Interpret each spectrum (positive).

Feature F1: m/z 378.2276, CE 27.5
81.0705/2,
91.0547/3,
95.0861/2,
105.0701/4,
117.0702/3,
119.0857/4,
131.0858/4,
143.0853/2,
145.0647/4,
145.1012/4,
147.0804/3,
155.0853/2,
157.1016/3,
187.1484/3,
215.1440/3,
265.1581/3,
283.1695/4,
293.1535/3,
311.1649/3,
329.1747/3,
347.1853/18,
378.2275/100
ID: Likely formula C21H31NO5 ([M+H]+, ion C21H32NO5+).
Peak assignments: 81.0705 = C6H9+; 91.0547 = C7H7+; 95.0861 = C7H11+; 105.0701 = C8H9+; 117.0702 = C9H9+; 119.0857 = C9H11+; 131.0858 = C10H11+; 143.0853 = C11H11+; 145.0647 = C10H9O+; 145.1012 = C11H13+; 147.0804 = C10H11O+; 155.0853 = C12H11+; 157.1016 = C12H13+; 187.1484 = C14H19+; 215.1440 = C15H19O+; 283.1695 = C19H23O2+; 293.1535 = C20H21O2+; 311.1649 = C20H23O3+; 329.1747 = C20H25O4+; 347.1853 = C20H27O5+; 378.2275 = C21H32NO5+ precursor

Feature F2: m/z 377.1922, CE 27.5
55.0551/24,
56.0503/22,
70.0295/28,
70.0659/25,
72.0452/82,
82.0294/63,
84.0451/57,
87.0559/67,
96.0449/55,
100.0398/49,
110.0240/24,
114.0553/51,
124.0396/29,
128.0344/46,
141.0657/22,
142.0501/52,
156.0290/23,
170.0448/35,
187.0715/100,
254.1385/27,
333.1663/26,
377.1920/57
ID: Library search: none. Formula: undetermined. By mass alone: 142.0501 C6H8NO3+, 141.0657 C6H9N2O2+, 128.0344 C5H6NO3+, 124.0396 C6H6NO2+, 114.0553 C5H8NO2+, 110.0240 C5H4NO2+, 100.0398 C4H6NO2+, 96.0449 C5H6NO+, 87.0559 C3H7N2O+, 84.0451 C4H6NO+, 82.0294 C4H4NO+.

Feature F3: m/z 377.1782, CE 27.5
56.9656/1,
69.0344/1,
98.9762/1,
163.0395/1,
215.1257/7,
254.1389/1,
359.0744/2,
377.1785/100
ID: Tentative composition C15H30NaO9+.
Peak assignments: 69.0344 = C4H5O+; 163.0395 = C9H7O3+; 215.1257 = C9H20NaO4+; 377.1785 = C15H30NaO9+ precursor

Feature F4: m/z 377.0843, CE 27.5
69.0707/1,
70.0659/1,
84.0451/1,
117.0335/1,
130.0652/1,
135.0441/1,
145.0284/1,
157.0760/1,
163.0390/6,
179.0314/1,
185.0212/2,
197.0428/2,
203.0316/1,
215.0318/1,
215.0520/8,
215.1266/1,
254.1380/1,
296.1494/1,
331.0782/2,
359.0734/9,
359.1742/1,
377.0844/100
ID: Tentatively Chlorogenic Acid, O=C(C=Cc1ccc(O)c(O)c1)OC1CC(O)(C(=O)O)CC(O)C1O (C16H18O9, [M+Na]+).
Candidates for C16H18O9 [M+Na]+, with the chance of each: Chlorogenic Acid, O=C(C=Cc1ccc(O)c(O)c1)OC1CC(O)(C(=O)O)CC(O)C1O: 0.68; Cryptochlorogenic acid, O=C(C=Cc1ccc(O)c(O)c1)OC1C(O)CC(O)(C(=O)O)CC1O: 0.05; 1-Caffeoylquinic acid, O=C(C=Cc1ccc(O)c(O)c1)OC1(C(=O)O)CC(O)C(O)C(O)C1: 0.03; other: 0.24
Peak assignments: 69.0707 = C5H9+; 117.0335 = C8H5O+; 135.0441 = C8H7O2+; 145.0284 = C9H5O2+; 163.0390 = C9H7O3+; 179.0314 = C7H8NaO4+; 185.0212 = C9H6NaO3+; 197.0428 = C7H10NaO5+; 203.0316 = C9H8NaO4+; 215.0318 = C10H8NaO4+; 215.0520 = C7H12NaO6+; 359.0734 = C16H16NaO8+; 377.0844 = C16H18NaO9+ precursor

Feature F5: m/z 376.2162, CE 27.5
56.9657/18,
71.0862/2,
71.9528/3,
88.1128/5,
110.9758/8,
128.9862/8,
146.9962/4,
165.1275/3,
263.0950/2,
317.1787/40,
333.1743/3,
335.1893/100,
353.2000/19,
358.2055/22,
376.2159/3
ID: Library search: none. Candidate ion formulas, none certain: C18H34NO5S+ (54% of fragment height). Losses from the precursor: H2O to 358.2055.

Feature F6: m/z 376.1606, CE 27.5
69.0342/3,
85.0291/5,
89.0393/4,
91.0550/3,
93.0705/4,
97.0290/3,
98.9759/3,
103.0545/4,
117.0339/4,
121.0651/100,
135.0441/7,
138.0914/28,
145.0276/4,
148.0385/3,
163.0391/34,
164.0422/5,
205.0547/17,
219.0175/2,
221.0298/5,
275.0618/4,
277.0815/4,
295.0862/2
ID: Tentative composition C16H26NO9+.
Peak assignments: 85.0291 = C4H5O2+; 89.0393 = C7H5+; 93.0705 = C7H9+; 121.0651 = C8H9O+; 135.0441 = C8H7O2+; 138.0914 = C8H12NO+; 163.0391 = C9H7O3+; 221.0298 = C7H9O8+

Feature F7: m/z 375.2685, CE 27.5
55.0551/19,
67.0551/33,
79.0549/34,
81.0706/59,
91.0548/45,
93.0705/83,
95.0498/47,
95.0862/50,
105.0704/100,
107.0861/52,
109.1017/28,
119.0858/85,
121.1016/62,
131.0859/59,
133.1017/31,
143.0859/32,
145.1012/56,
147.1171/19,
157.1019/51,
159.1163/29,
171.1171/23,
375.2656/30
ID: Tentative composition C27H35O+.
Candidates, with the chance of each: 3-hydroxy-10'-apo-alpha-carotenal, CC(C=CC=O)=CC=CC=C(C)C=CC=C(C)C=CC1C(C)=CC(O)CC1(C)C as [M+H-H2O]+: 0.13; CC(C=CC=O)=CC=CC=C(C)C=CC=C(C)C=CC1C(C)=CC=CC1(C)C as [M+H]+ (in silico): 0.09; other: 0.78
Peak assignments: 55.0551 = C4H7+; 67.0551 = C5H7+; 79.0549 = C6H7+; 81.0706 = C6H9+; 91.0548 = C7H7+; 93.0705 = C7H9+; 95.0498 = C6H7O+; 95.0862 = C7H11+; 105.0704 = C8H9+; 107.0861 = C8H11+; 109.1017 = C8H13+; 119.0858 = C9H11+; 121.1016 = C9H13+; 131.0859 = C10H11+; 133.1017 = C10H13+; 143.0859 = C11H11+; 145.1012 = C11H13+; 147.1171 = C11H15+; 157.1019 = C12H13+; 159.1163 = C12H15+; 171.1171 = C13H15+; 375.2656 = C27H35O+ precursor

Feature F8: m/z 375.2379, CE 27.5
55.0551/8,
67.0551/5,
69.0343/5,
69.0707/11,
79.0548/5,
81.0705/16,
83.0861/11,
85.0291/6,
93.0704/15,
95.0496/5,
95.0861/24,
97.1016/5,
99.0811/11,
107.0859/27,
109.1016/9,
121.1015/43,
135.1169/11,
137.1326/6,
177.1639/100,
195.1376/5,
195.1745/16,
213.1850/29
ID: Tentatively Tsangane L 3-glucoside, CC1=C(CCC(C)O)C(C)(C)CC(OC2OC(CO)C(O)C(O)C2O)C1 or a related isomer (C19H34O7, [M+H]+).
Candidates for C19H34O7 [M+H]+, with the chance of each: Tsangane L 3-glucoside, CC1=C(CCC(C)O)C(C)(C)CC(OC2OC(CO)C(O)C(O)C2O)C1: 0.32; CC1=C(CCC(C)OC2OC(CO)C(O)C(O)C2O)C(C)(C)CC(O)C1: 0.12; other: 0.56
Peak assignments: 55.0551 = C4H7+; 67.0551 = C5H7+; 69.0343 = C4H5O+; 69.0707 = C5H9+; 79.0548 = C6H7+; 81.0705 = C6H9+; 83.0861 = C6H11+; 85.0291 = C4H5O2+; 93.0704 = C7H9+; 95.0496 = C6H7O+; 95.0861 = C7H11+; 97.1016 = C7H13+; 99.0811 = C6H11O+; 107.0859 = C8H11+; 109.1016 = C8H13+; 121.1015 = C9H13+; 135.1169 = C10H15+; 137.1326 = C10H17+; 177.1639 = C13H21+; 195.1376 = C12H19O2+; 195.1745 = C13H23O+; 213.1850 = C13H25O2+

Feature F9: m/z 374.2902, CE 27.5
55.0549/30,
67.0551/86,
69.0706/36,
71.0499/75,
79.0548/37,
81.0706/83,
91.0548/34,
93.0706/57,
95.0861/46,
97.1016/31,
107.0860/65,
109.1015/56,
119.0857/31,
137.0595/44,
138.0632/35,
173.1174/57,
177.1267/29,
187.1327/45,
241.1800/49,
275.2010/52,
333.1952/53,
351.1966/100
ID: Likely formula C20H36O5 ([M+NH4]+, ion C20H40NO5+).
Peak assignments: 55.0549 = C4H7+; 67.0551 = C5H7+; 69.0706 = C5H9+; 71.0499 = C4H7O+; 79.0548 = C6H7+; 81.0706 = C6H9+; 91.0548 = C7H7+; 93.0706 = C7H9+; 95.0861 = C7H11+; 97.1016 = C7H13+; 107.0860 = C8H11+; 109.1015 = C8H13+; 119.0857 = C9H11+; 137.0595 = C8H9O2+; 173.1174 = C9H17O3+; 187.1327 = C10H19O3+; 241.1800 = C14H25O3+; 275.2010 = C18H27O2+

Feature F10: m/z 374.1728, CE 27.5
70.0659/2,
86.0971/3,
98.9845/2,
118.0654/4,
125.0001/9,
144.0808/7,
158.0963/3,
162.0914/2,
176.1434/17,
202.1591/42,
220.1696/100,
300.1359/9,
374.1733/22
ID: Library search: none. Candidate ion formulas, none certain: C17H29NO6P+ (92% of fragment height). By mass alone: 144.0808 C10H10N+.

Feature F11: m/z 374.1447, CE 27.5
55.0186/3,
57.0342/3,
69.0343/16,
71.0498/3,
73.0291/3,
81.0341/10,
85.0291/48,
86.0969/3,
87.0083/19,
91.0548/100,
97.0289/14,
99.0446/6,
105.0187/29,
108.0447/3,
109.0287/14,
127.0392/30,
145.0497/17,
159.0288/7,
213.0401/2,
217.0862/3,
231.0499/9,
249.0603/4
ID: Tentatively O=C(O)CC(=O)OCC1OC(OCc2ccccc2)C(O)C(O)C1O or a related isomer (C16H20O9, [M+NH4]+). Class: Organooxygen compounds.
Candidates for C16H20O9 [M+NH4]+, with the chance of each: O=C(O)CC(=O)OCC1OC(OCc2ccccc2)C(O)C(O)C1O: 0.56; other: 0.44
Peak assignments: 69.0343 = C4H5O+; 81.0341 = C5H5O+; 85.0291 = C4H5O2+; 87.0083 = C3H3O3+; 91.0548 = C7H7+; 97.0289 = C5H5O2+; 99.0446 = C5H7O2+; 105.0187 = C3H5O4+; 109.0287 = C6H5O2+; 127.0392 = C6H7O3+; 145.0497 = C6H9O4+; 159.0288 = C6H7O5+; 231.0499 = C9H11O7+

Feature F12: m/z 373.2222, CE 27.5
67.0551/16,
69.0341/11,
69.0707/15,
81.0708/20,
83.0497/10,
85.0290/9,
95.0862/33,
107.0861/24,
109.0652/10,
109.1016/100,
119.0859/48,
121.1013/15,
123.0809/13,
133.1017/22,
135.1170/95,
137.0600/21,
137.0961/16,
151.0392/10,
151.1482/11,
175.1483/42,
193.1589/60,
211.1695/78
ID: Likely formula C19H32O7 ([M+H]+, ion C19H33O7+).
Candidates for C19H32O7 [M+H]+, with the chance of each: CC1=CC(=O)CC(C)(C)C1CCC(C)OC1OC(CO)C(O)C(O)C1O: 0.12; other: 0.88
Peak assignments: 67.0551 = C5H7+; 69.0341 = C4H5O+; 69.0707 = C5H9+; 81.0708 = C6H9+; 83.0497 = C5H7O+; 85.0290 = C4H5O2+; 95.0862 = C7H11+; 107.0861 = C8H11+; 109.0652 = C7H9O+; 109.1016 = C8H13+; 119.0859 = C9H11+; 121.1013 = C9H13+; 123.0809 = C8H11O+; 133.1017 = C10H13+; 135.1170 = C10H15+; 137.0600 = C8H9O2+; 137.0961 = C9H13O+; 151.0392 = C8H7O3+; 151.1482 = C11H19+; 175.1483 = C13H19+; 193.1589 = C13H21O+; 211.1695 = C13H23O2+

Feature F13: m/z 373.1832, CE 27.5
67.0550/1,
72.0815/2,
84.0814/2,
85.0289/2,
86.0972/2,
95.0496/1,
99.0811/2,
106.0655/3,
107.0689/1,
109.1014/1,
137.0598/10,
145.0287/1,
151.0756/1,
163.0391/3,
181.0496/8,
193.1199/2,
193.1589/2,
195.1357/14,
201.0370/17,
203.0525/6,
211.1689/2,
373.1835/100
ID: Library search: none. Formula: undetermined. Losses from the precursor: C6H12O6 to 193.1199. By mass alone: 151.0756 C9H11O2+, 109.1014 C8H13+, 106.0655 C7H8N+, 99.0811 C6H11O+, 95.0496 C6H7O+, 85.0289 C4H5O2+, 84.0814 C5H10N+.

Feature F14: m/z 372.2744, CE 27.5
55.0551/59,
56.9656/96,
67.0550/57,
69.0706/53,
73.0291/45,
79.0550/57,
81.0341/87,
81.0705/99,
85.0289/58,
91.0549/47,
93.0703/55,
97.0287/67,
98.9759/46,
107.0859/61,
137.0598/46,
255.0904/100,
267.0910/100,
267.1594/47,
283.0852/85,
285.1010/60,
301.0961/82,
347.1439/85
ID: Tentative composition C20H38NO5+.
Peak assignments: 55.0551 = C4H7+; 67.0550 = C5H7+; 69.0706 = C5H9+; 73.0291 = C3H5O2+; 79.0550 = C6H7+; 81.0341 = C5H5O+; 81.0705 = C6H9+; 85.0289 = C4H5O2+; 91.0549 = C7H7+; 93.0703 = C7H9+; 97.0287 = C5H5O2+; 107.0859 = C8H11+; 137.0598 = C8H9O2+

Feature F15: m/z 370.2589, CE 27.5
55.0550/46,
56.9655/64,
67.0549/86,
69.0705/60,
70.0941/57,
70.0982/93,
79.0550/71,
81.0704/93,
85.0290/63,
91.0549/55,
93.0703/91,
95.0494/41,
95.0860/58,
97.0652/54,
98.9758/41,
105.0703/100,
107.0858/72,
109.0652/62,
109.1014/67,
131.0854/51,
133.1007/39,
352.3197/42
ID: Likely formula C20H32O5 ([M+NH4]+, ion C20H36NO5+).
Candidates for C20H32O5 [M+NH4]+, with the chance of each: PGI2, CCCCCC(O)C=CC1C(O)CC2OC(=CCCCC(=O)O)CC21: 0.17; Prostaglandin E2, CCCCCC(O)C=CC1C(O)CC(=O)C1CC=CCCCC(=O)O: 0.04; Narbonolide, CCC1OC(=O)C(C)C(=O)C(C)C(O)C(C)CC(C)C(=O)C=CC1C: 0.04; other: 0.75
Peak assignments: 55.0550 = C4H7+; 67.0549 = C5H7+; 69.0705 = C5H9+; 79.0550 = C6H7+; 81.0704 = C6H9+; 85.0290 = C4H5O2+; 91.0549 = C7H7+; 93.0703 = C7H9+; 95.0494 = C6H7O+; 95.0860 = C7H11+; 97.0652 = C6H9O+; 105.0703 = C8H9+; 107.0858 = C8H11+; 109.0652 = C7H9O+; 109.1014 = C8H13+; 131.0854 = C10H11+; 133.1007 = C10H13+

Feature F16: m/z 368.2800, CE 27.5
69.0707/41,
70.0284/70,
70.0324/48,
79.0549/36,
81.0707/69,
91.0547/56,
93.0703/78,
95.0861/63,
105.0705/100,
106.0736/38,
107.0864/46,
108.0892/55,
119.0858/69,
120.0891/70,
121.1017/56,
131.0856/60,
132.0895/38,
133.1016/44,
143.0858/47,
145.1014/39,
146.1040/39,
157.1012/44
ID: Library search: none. Candidate ion formulas, none certain: C21H38NO4+ (62% of fragment height). Assuming C21H38NO4+: fragment formulas: 157.1012 C12H13+, 145.1014 C11H13+, 143.0858 C11H11+, 133.1016 C10H13+, 131.0856 C10H11+, 121.1017 C9H13+, 119.0858 C9H11+, 107.0864 C8H11+, 105.0705 C8H9+, 95.0861 C7H11+, 93.0703 C7H9+, 91.0547 C7H7+, 81.0707 C6H9+, 79.0549 C6H7+, 70.0284 C3H4NO+, 69.0707 C5H9+.

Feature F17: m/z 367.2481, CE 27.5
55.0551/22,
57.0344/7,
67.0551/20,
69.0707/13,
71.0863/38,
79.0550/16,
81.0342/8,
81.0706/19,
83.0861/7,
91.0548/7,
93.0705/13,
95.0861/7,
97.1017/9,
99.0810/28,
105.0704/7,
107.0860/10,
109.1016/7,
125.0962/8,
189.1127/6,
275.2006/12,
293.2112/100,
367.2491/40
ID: Tentative composition C21H35O5+.
Peak assignments: 55.0551 = C4H7+; 57.0344 = C3H5O+; 67.0551 = C5H7+; 69.0707 = C5H9+; 71.0863 = C5H11+; 79.0550 = C6H7+; 81.0342 = C5H5O+; 81.0706 = C6H9+; 83.0861 = C6H11+; 91.0548 = C7H7+; 93.0705 = C7H9+; 95.0861 = C7H11+; 97.1017 = C7H13+; 99.0810 = C6H11O+; 105.0704 = C8H9+; 107.0860 = C8H11+; 109.1016 = C8H13+; 125.0962 = C8H13O+; 189.1127 = C9H17O4+; 275.2006 = C18H27O2+; 293.2112 = C18H29O3+; 367.2491 = C21H35O5+ precursor

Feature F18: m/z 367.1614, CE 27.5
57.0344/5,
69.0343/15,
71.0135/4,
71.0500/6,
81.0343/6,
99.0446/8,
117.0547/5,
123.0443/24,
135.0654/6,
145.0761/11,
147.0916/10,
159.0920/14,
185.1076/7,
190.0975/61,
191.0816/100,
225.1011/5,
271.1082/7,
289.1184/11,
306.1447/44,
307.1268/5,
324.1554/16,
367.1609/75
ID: Likely formula C16H22N4O6 ([M+H]+, ion C16H23N4O6+).
Peak assignments: 57.0344 = C3H5O+; 69.0343 = C4H5O+; 71.0135 = C3H3O2+; 71.0500 = C4H7O+; 81.0343 = C5H5O+; 99.0446 = C5H7O2+; 117.0547 = C5H9O3+; 123.0443 = C7H7O2+; 135.0654 = C5H11O4+; 145.0761 = C9H9N2+; 147.0916 = C9H11N2+; 159.0920 = C10H11N2+; 185.1076 = C12H13N2+; 190.0975 = C10H12N3O+; 191.0816 = C10H11N2O2+; 271.1082 = C15H15N2O3+; 289.1184 = C15H17N2O4+; 306.1447 = C15H20N3O4+; 324.1554 = C15H22N3O5+; 367.1609 = C16H23N4O6+ precursor

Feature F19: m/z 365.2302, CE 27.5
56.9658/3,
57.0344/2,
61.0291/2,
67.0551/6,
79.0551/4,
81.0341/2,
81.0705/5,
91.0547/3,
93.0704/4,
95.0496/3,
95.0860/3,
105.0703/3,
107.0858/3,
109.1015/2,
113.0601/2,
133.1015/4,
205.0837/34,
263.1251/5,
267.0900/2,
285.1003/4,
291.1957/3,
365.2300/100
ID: Likely formula C19H34O5 ([M+Na]+, ion C19H34NaO5+).
Peak assignments: 57.0344 = C3H5O+; 61.0291 = C2H5O2+; 67.0551 = C5H7+; 79.0551 = C6H7+; 81.0341 = C5H5O+; 81.0705 = C6H9+; 91.0547 = C7H7+; 93.0704 = C7H9+; 95.0496 = C6H7O+; 95.0860 = C7H11+; 105.0703 = C8H9+; 107.0858 = C8H11+; 109.1015 = C8H13+; 113.0601 = C6H9O2+; 133.1015 = C10H13+; 205.0837 = C10H14NaO3+; 263.1251 = C13H20NaO4+; 291.1957 = C18H27O3+; 365.2300 = C19H34NaO5+ precursor

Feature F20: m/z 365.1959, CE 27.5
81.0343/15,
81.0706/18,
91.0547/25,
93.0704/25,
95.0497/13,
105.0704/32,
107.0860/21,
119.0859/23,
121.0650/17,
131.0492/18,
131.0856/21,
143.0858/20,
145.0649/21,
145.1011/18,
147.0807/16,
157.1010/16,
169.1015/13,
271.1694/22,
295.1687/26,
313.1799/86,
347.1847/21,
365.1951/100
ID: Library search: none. Formula: undetermined. By mass alone: 169.1015 C13H13+, 157.1010 C12H13+, 145.1011 C11H13+, 143.0858 C11H11+, 131.0856 C10H11+, 121.0650 C8H9O+, 119.0859 C9H11+, 107.0860 C8H11+, 105.0704 C8H9+, 95.0497 C6H7O+, 93.0704 C7H9+, 91.0547 C7H7+, 81.0706 C6H9+.

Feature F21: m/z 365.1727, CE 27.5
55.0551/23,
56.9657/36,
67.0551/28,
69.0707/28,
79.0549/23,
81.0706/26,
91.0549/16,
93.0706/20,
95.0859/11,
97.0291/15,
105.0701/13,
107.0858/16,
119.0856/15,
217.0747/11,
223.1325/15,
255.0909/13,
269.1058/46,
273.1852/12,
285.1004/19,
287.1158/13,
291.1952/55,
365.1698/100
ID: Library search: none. Formula: undetermined. By mass alone: 119.0856 C9H11+, 107.0858 C8H11+, 105.0701 C8H9+, 97.0291 C5H5O2+, 95.0859 C7H11+, 91.0549 C7H7+, 79.0549 C6H7+.

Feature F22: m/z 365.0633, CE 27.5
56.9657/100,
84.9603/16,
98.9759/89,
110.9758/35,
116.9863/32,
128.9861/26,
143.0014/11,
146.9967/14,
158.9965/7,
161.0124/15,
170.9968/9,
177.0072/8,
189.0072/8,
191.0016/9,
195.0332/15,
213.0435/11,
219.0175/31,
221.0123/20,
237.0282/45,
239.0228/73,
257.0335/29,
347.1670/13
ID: Likely calcium adduct ion: CaC11H19NO10+.

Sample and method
Study organism: Coffea arabica
Mass spectrometer: Q Exactive
Dataset: Reference metabolome of Coffea arabica, several tissues, redundant spectra removed
